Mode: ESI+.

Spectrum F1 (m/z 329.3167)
79.0545 : 4 "C6H7+"
81.0703 : 10 "C6H9+"
83.0494 : 5 "C5H7O+"
91.0542 : 4 "C7H7+"
93.0699 : 7 "C7H9+"
95.0856 : 11 "C7H11+"
97.0649 : 8 "C6H9O+"
107.0858 : 8 "C8H11+"
109.1014 : 6 "C8H13+"
119.0861 : 5 "C9H11+"
121.1013 : 13 "C9H13+"
123.0807 : 4 "C8H11O+"
135.1172 : 7 "C10H15+"
142.1593 : 34 "C9H20N+"
159.1172 : 4 "C12H15+"
173.0966 : 4
188.1646 : 21 "C10H22NO2+"
210.1211 : 5
237.2212 : 6 "C16H29O+"
241.1227 : 4
255.1383 : 4
266.1842 : 7
269.1554 : 8
283.1695 : 6
293.1532 : 4
302.2111 : 4
311.1643 : 12
329.3167 : 100 "C19H41N2O2+ precursor"
Result: Ion C19H41N2O2+, likely [M+H]+ of C19H40N2O2; structure open. Estimated probability 0.81. Elutes at 8.6 min.

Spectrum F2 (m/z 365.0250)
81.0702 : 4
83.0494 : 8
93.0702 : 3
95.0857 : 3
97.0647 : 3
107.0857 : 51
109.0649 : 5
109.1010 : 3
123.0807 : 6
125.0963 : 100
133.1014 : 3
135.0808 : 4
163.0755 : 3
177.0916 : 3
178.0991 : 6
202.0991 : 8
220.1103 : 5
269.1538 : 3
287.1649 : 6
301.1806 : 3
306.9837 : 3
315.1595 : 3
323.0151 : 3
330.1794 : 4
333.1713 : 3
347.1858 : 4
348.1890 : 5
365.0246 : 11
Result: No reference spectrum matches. Ranked ion formulas (unconfirmed): C14H14BrN4O3+ (score 0.30, explains 74%); C17H14ClO5S+ (score 0.23, explains 74%). By mass alone: 125.0963 C8H13O+, 123.0807 C8H11O+, 109.0649 C7H9O+, 107.0857 C8H11+, 83.0494 C5H7O+. Elutes at 8.6 min.

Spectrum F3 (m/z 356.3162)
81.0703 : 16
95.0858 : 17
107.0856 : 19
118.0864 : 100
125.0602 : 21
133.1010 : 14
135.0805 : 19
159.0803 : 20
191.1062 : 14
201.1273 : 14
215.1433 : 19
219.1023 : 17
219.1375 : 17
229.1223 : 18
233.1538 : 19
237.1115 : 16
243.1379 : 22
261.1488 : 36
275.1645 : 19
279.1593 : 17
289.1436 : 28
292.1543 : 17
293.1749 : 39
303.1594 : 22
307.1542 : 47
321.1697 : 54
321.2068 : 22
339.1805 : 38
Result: Ion C21H42NO3+, likely [M+H]+ of C21H41NO3; structure open. Much of the strong signal is not assigned to this ion. Elutes at 8.5 min.

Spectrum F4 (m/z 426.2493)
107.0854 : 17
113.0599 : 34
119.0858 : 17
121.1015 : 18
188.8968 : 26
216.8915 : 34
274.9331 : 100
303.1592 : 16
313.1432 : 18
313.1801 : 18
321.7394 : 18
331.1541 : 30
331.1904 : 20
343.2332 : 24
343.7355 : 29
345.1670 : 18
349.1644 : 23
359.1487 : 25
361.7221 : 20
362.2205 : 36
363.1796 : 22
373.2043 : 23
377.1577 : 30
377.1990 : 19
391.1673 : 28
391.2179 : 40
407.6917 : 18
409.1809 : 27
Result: Ion formula C22H36NO7+; adduct and structure open. A better scan would help confirm this. Elutes at 8.5 min.

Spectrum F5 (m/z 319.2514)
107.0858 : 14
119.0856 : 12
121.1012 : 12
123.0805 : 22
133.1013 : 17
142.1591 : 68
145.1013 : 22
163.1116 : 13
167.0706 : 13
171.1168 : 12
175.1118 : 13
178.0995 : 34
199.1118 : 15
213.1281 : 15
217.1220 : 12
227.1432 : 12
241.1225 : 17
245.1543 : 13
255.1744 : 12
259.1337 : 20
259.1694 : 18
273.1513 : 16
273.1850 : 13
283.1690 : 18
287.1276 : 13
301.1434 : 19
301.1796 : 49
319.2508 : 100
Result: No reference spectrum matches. No confident formula. By mass alone: 142.1591 C9H20N+, 119.0856 C9H11+, 107.0858 C8H11+. Elutes at 8.3 min.

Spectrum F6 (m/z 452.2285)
95.0854 : 30 "C7H11+"
99.0442 : 29 "C5H7O2+"
107.0858 : 40 "C8H11+"
109.0649 : 35 "C7H9O+"
119.0856 : 35 "C9H11+"
121.0648 : 30 "C8H9O+"
121.1014 : 39 "C9H13+"
133.1015 : 38 "C10H13+"
135.0808 : 37 "C9H11O+"
157.1014 : 36 "C12H13+"
229.1233 : 31 "C15H17O2+"
297.1488 : 36
325.1794 : 29 "C21H25O3+"
329.1752 : 40 "C20H25O4+"
339.1593 : 39 "C21H23O4+"
339.1956 : 32 "C22H27O3+"
357.1700 : 57 "C21H25O5+"
371.1838 : 31
371.2259 : 41
375.1805 : 37 "C21H27O6+"
385.1634 : 45
389.1953 : 54
399.1729 : 41
399.2259 : 35 "C20H33NO7+•"
403.1746 : 73 "C22H27O7+"
417.1849 : 100
417.2305 : 53
435.1993 : 66
Result: Ion formula C23H34NO8+; adduct and structure open. Estimated probability 1.00. Elutes at 8.3 min.

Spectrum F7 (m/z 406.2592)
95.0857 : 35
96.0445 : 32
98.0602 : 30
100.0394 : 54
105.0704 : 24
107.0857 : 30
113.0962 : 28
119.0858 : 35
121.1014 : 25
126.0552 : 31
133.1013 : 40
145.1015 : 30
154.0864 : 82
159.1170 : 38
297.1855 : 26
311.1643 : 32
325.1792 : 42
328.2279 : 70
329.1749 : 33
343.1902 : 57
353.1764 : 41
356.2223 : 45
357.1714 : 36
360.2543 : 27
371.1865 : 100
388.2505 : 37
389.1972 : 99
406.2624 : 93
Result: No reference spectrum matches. No confident formula. Mass differences fit CH2O2 to 360.2543. By mass alone: 159.1170 C12H15+, 154.0864 C8H12NO2+, 145.1015 C11H13+, 133.1013 C10H13+, 126.0552 C6H8NO2+, 121.1014 C9H13+, 119.0858 C9H11+, 113.0962 C7H13O+, 107.0857 C8H11+, 105.0704 C8H9+, 100.0394 C4H6NO2+, 98.0602 C5H8NO+, 96.0445 C5H6NO+, 95.0857 C7H11+. Elutes at 8.3 min.

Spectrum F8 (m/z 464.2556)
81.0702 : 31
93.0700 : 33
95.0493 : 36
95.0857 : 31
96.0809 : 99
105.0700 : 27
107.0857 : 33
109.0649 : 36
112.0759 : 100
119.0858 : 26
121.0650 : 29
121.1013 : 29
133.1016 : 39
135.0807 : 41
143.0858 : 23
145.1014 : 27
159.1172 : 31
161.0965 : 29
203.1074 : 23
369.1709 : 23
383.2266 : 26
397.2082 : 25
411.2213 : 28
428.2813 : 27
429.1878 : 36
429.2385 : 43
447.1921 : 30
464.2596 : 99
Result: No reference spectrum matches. No confident formula. By mass alone: 159.1172 C12H15+, 145.1014 C11H13+, 143.0858 C11H11+, 135.0807 C9H11O+, 133.1016 C10H13+, 121.1013 C9H13+, 121.0650 C8H9O+, 119.0858 C9H11+, 112.0759 C6H10NO+, 109.0649 C7H9O+, 107.0857 C8H11+, 105.0700 C8H9+, 96.0809 C6H10N+, 95.0857 C7H11+, 95.0493 C6H7O+, 93.0700 C7H9+, 81.0702 C6H9+. Elutes at 8.4 min.

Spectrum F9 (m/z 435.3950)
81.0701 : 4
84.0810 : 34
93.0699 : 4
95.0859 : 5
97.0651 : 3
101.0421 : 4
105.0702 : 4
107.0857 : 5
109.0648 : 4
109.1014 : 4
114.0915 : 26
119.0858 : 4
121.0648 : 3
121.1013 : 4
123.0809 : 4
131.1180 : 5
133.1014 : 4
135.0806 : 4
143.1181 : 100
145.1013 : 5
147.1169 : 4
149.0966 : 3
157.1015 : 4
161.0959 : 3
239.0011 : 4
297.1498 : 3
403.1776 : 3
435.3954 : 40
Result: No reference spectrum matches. Ranked ion formulas (unconfirmed): C27H51N2O2+ (score 0.75, explains 93%). Assuming C27H51N2O2+: fragments: 145.1013 C11H13+, 143.1181 C7H15N2O+, 133.1014 C10H13+, 131.1180 C6H15N2O+, 121.1013 C9H13+, 114.0915 C6H12NO+, 109.1014 C8H13+, 109.0648 C7H9O+, 107.0857 C8H11+, 105.0702 C8H9+, 95.0859 C7H11+, 84.0810 C5H10N+. Elutes at 8.4 min.

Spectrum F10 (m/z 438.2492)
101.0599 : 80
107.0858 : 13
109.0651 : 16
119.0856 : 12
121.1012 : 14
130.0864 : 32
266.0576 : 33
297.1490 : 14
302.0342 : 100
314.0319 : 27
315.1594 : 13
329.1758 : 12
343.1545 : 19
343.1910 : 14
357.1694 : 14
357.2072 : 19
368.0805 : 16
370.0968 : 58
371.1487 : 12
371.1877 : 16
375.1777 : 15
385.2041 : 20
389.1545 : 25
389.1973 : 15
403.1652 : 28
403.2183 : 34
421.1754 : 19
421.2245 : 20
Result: Ion formula probably C23H36NO7+. Elutes at 8.2 min.

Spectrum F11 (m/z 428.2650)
83.0494 : 24 "C5H7O+"
93.0700 : 8 "C7H9+"
95.0493 : 25 "C6H7O+"
95.0856 : 15 "C7H11+"
107.0856 : 13 "C8H11+"
109.0650 : 22 "C7H9O+"
121.1013 : 7 "C9H13+"
123.0806 : 12 "C8H11O+"
125.0599 : 14 "C7H9O2+"
133.1013 : 9 "C10H13+"
137.0963 : 10 "C9H13O+"
139.1119 : 12 "C9H15O+"
140.1071 : 10 "C8H14NO+"
157.0863 : 18 "C8H13O3+"
161.0963 : 9 "C11H13O+"
163.1119 : 7 "C11H15O+"
165.0913 : 100 "C10H13O2+"
179.1431 : 7 "C12H19O+"
189.0914 : 8 "C12H13O2+"
197.1174 : 53 "C11H17O3+"
203.1069 : 7 "C13H15O2+"
214.1441 : 12 "C11H20NO3+"
221.1173 : 9 "C13H17O3+"
254.1754 : 7 "C14H24NO3+"
285.1851 : 10 "C19H25O2+"
317.2110 : 10 "C20H29O3+"
392.2440 : 9 "C22H34NO5+"
393.1968 : 6
Result: Ion C22H38NO7+, likely [M+H]+ of C22H37NO7; structure open. Estimated probability 0.89. Elutes at 8.3 min.

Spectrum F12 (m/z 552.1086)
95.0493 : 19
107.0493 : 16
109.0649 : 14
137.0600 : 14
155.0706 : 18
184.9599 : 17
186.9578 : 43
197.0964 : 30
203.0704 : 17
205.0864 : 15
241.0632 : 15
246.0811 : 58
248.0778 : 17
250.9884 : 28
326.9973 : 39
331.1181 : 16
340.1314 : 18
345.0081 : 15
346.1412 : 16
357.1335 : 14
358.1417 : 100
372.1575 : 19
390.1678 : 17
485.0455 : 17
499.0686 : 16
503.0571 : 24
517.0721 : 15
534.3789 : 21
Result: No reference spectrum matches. No confident formula. Mass differences fit H2O + NH3 to 517.0721. By mass alone: 155.0706 C8H11O3+, 137.0600 C8H9O2+, 109.0649 C7H9O+, 107.0493 C7H7O+, 95.0493 C6H7O+. Elutes at 8.6 min.

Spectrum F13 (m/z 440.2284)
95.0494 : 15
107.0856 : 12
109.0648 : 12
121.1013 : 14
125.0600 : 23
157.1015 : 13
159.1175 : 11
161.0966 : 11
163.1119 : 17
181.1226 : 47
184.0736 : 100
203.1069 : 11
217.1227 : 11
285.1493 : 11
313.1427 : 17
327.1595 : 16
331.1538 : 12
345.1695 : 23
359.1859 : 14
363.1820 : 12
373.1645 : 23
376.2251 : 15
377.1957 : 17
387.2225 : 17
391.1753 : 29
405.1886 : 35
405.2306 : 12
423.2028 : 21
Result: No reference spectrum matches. No confident formula. Mass differences fit NH3 to 423.2028. By mass alone: 163.1119 C11H15O+, 159.1175 C12H15+, 157.1015 C12H13+, 125.0600 C7H9O2+, 121.1013 C9H13+, 109.0648 C7H9O+, 107.0856 C8H11+, 95.0494 C6H7O+. Elutes at 8.3 min.

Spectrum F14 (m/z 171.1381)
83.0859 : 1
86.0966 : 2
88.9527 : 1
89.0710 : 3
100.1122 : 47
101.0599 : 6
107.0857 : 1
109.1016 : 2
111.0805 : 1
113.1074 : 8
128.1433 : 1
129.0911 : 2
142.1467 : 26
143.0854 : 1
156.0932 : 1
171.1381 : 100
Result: Ion C10H19O2+, likely [M+H]+ of C10H18O2; structure open. Elutes at 8.5 min.

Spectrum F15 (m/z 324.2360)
105.0701 : 13 "C8H9+"
133.0650 : 32 "C9H9O+"
135.0806 : 100 "C9H11O+"
151.0756 : 13
192.1385 : 9 "C12H18NO+"
218.1539 : 4
229.1236 : 3
247.1325 : 2
261.1494 : 4
261.1847 : 3
279.1782 : 35 "C17H27OS+"
289.1442 : 3
289.1800 : 5
291.8615 : 11
307.1545 : 6
307.1910 : 6
Result: Ion formula probably C19H34NOS+. Estimated probability 0.53. Elutes at 8.6 min.

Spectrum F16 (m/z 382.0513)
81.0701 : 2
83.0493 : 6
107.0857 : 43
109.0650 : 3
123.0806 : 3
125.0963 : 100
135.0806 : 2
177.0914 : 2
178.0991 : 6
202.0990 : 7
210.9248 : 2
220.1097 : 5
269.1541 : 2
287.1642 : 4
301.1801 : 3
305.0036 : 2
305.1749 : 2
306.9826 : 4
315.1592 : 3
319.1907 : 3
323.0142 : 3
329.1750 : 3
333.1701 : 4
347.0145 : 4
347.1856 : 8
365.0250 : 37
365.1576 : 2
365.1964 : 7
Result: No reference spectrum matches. Ranked ion formulas (unconfirmed): C17H17ClNO5S+ (score 0.12, explains 72%). Mass differences fit NH3 to 365.0250. By mass alone: 125.0963 C8H13O+, 107.0857 C8H11+, 83.0493 C5H7O+. Elutes at 8.3 min.

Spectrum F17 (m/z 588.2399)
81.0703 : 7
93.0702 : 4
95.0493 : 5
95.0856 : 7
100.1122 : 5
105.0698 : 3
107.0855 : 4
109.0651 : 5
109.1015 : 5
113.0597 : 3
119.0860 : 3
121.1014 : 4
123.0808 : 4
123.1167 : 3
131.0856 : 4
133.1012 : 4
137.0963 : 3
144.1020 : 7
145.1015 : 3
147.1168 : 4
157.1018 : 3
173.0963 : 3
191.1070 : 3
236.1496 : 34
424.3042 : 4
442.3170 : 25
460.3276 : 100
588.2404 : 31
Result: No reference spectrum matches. No confident formula. By mass alone: 144.1020 C7H14NO2+, 109.1015 C8H13+, 100.1122 C6H14N+, 95.0856 C7H11+, 81.0703 C6H9+. Elutes at 8.6 min.

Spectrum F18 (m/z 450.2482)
81.0703 : 10 "C6H9+"
93.0701 : 12 "C7H9+"
95.0493 : 13 "C6H7O+"
95.0859 : 13 "C7H11+"
107.0856 : 12 "C8H11+"
109.0648 : 12 "C7H9O+"
119.0857 : 13 "C9H11+"
121.1013 : 12 "C9H13+"
131.0862 : 10 "C10H11+"
133.1016 : 10 "C10H13+"
135.0809 : 10 "C9H11O+"
191.1077 : 11 "C12H15O2+"
213.1284 : 10 "C15H17O+"
309.1880 : 10
355.1914 : 14 "C22H27O4+"
369.1706 : 10 "C22H25O5+"
369.2079 : 14
373.2061 : 11
383.1890 : 12
387.1746 : 12
387.2220 : 16
397.2020 : 16 "C24H29O5+"
401.1597 : 10
401.2036 : 13
415.1729 : 11
415.2152 : 28
433.2297 : 25
450.2494 : 100 "C24H36NO7+ precursor"
Result: Ion C24H36NO7+, likely [M+NH4]+ of C24H32O7; structure open. A better scan would help confirm this. Estimated probability 0.83. Elutes at 8.3 min.

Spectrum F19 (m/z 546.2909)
81.0700 : 3
83.0494 : 6 "C5H7O+"
93.0700 : 2
101.0597 : 3
104.1073 : 6
107.0856 : 3
109.0648 : 3
109.1013 : 3
111.0443 : 3
111.0804 : 2
121.1015 : 3
149.0964 : 3
153.0552 : 4 "C8H9O3+"
163.1124 : 2
177.0910 : 2
181.0501 : 9 "C9H9O4+"
184.0737 : 7
191.1067 : 7 "C12H15O2+"
195.1016 : 2
209.1175 : 44 "C12H17O3+"
219.0847 : 9
219.1029 : 3
237.1125 : 100 "C13H17O4+"
265.1812 : 2
293.1752 : 40 "C17H25O4+"
411.2386 : 6 "C22H35O7+"
455.1903 : 3
511.2547 : 32 "C26H39O10+"
Result: Ion formula probably C26H44NO11+. Estimated probability 0.55. Elutes at 8.6 min.

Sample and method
Source given for the study: Ocean Environmental Samples
Mass spectrometer: Q Exactive
Method: Q Exactive LC-MS
Data set: 220420 PlumesBlooms EnvMetabOrbi
Keywords: Ocean
Accession: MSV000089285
